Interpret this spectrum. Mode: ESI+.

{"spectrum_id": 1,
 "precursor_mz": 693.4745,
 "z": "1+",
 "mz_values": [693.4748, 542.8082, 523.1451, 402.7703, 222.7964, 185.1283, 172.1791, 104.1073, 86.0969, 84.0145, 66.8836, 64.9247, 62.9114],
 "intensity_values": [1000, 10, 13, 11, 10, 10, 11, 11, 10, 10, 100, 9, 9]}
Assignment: Composition C34H70NaO12+; not identified further. Another ion of the same compound would help confirm this. Retention 1422 s.

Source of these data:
Species: Bathymodiolus brooksi
MS platform: Q Exactive
Preparation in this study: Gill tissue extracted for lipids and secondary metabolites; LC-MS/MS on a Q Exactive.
Material: gill tissue
Title: Bathymodiolus comp
Accession: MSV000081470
